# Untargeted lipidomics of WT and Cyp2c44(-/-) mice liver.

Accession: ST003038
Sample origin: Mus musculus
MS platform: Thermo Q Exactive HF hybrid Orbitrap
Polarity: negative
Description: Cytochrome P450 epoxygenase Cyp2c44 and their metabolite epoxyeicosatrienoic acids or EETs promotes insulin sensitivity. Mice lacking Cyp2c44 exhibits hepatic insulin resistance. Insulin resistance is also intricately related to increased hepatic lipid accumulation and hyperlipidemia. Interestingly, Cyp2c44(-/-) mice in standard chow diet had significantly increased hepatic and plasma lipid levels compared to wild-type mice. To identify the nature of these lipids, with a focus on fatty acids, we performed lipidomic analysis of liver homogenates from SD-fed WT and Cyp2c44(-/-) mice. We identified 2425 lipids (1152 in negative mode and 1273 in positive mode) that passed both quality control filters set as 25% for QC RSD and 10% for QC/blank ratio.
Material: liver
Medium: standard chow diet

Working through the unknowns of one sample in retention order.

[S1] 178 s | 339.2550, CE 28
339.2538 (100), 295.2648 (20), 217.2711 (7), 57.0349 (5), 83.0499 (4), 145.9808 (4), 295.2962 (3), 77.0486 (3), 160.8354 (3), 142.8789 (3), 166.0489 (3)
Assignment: Tentative composition C20H35O4-. The spectrum may be mixed.
Fragment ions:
- 339.2538 = precursor
- 295.2648 = C19H35O2- (loss of CO2)
- 83.0499 = C5H7O-
- 57.0349 = C3H5O-
Candidates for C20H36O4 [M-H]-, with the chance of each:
- 2,3-dioctylbut-2-enedioic acid, CCCCCCCCC(C(=O)O)=C(CCCCCCCC)C(=O)O, p=0.12
- 2,3-bis(6-methylheptyl)but-2-enedioic acid, CC(C)CCCCCC(C(=O)O)=C(CCCCCC(C)C)C(=O)O, p=0.05
- something else, p=0.83

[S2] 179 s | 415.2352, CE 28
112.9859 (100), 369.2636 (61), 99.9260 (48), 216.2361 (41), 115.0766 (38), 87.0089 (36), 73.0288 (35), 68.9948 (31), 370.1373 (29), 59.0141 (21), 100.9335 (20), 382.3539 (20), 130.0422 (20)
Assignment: Fragments with one fitting formula: 115.0766 C6H11O2-, 87.0089 C3H3O3-, 59.0141 C2H3O2-. No formula scored well. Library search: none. The spectrum may be mixed.

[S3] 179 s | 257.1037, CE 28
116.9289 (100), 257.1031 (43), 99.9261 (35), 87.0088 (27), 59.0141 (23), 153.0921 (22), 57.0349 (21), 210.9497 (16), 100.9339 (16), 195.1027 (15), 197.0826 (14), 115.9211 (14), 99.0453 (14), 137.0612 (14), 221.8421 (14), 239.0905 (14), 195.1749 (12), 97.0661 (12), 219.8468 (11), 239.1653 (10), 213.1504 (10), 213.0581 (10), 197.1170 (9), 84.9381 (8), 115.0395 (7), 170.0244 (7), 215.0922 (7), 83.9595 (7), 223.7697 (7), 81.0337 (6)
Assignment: Ion formula C12H17O6-; adduct and structure open. This scan alone may not settle the call. The spectrum may be mixed.

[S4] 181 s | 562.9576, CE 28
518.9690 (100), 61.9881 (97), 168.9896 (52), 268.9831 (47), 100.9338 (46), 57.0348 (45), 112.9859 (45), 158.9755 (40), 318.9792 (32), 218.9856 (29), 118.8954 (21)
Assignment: Reads as inorganic or metal-containing ion.

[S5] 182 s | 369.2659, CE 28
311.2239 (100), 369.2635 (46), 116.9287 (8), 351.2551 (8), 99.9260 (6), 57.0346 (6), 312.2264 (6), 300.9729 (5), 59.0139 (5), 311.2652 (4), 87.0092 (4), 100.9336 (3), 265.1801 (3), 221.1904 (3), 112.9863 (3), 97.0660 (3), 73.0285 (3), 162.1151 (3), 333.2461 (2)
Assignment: Ranked ion formulas (unconfirmed): C21H37O5- (score 0.84, explains 47%); C22H33N4O- (score 0.15, explains 45%). If C21H37O5-: peaks explained: 351.2551 C21H35O4-, 311.2239 C18H31O4-, 59.0139 C2H3O2-, 57.0346 C3H5O-. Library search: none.

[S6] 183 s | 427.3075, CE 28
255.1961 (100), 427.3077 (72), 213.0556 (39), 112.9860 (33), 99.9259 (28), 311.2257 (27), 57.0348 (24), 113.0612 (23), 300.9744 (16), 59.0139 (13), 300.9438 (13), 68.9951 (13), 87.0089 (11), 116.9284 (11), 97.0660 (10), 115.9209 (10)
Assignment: Likely formula C24H44O6 ([M-H]-, ion C24H43O6-). The spectrum may be mixed.

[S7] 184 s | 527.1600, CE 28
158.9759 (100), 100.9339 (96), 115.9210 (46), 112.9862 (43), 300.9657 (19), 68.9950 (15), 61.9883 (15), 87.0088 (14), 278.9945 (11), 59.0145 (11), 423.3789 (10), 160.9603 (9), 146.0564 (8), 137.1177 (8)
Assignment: Fragments with one fitting formula: 87.0088 C3H3O3-, 59.0145 C2H3O2-. No formula scored well. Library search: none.

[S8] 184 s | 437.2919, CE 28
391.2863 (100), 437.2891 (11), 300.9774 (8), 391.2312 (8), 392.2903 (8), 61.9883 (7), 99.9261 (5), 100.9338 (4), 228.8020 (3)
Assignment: Tentative composition C25H41O6-. Likely class: Steroids and steroid derivatives.
Fragment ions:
- 437.2891 = precursor
- 391.2863 = C24H39O4- (loss of CH2O2)

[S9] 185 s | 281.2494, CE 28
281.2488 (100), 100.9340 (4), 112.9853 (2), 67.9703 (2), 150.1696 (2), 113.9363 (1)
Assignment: Tentative composition C18H33O2-.

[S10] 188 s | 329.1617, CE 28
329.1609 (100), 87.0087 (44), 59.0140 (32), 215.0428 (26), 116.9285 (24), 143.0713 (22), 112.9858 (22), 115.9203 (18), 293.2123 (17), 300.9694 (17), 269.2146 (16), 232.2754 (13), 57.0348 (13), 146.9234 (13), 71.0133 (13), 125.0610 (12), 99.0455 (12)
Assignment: Tentative composition C16H25O7-. This spectrum alone may not be enough to confirm it. The spectrum may be mixed.

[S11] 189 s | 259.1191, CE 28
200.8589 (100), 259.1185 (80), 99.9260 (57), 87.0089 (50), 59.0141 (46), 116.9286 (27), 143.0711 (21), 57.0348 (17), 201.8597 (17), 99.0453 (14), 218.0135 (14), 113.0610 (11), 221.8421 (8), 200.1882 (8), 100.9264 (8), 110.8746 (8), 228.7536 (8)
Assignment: Tentative composition C12H19O6-. This spectrum alone may not be enough to confirm it. The spectrum may be mixed.

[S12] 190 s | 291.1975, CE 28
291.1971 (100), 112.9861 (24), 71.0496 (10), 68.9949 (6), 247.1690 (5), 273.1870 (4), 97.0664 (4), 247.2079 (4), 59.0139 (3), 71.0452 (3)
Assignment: Tentative composition C18H27O3-. This scan alone may not settle the call.

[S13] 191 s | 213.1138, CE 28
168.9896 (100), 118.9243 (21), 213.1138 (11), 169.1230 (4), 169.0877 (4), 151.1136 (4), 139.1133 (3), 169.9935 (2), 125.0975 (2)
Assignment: Tentative composition C11H17O4-. Possibly formed in the source. Some main peaks are unassigned, so the spectrum may be mixed. The spectrum may be mixed.

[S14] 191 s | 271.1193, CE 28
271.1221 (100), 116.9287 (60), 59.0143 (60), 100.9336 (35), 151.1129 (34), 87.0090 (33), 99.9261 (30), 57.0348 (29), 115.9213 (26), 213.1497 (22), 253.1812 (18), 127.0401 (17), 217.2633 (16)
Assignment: Tentative composition C13H19O6-. The spectrum may be mixed.

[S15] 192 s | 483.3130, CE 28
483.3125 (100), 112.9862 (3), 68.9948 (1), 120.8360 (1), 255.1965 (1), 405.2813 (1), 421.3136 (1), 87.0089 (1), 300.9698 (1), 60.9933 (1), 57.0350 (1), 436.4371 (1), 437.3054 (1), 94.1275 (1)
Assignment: Ion formula C30H43O5-; adduct and structure open. This scan alone may not settle the call.

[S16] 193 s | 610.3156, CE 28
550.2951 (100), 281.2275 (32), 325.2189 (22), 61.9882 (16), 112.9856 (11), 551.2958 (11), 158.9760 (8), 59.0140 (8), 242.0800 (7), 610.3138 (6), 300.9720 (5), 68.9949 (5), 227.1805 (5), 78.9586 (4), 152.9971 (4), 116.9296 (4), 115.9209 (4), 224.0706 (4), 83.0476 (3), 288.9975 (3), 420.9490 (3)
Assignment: Tentative composition C31H49NO9P-.
Fragment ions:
- 610.3138 = precursor
- 550.2951 = C29H45NO7P- (loss of C2H4O2)
- 325.2189 = C22H29O2-
- 281.2275 = C21H29-
- 242.0800 = C7H17NO6P-
- 227.1805 = C17H23-
- 78.9586 = O3P-
- 59.0140 = C2H3O2-
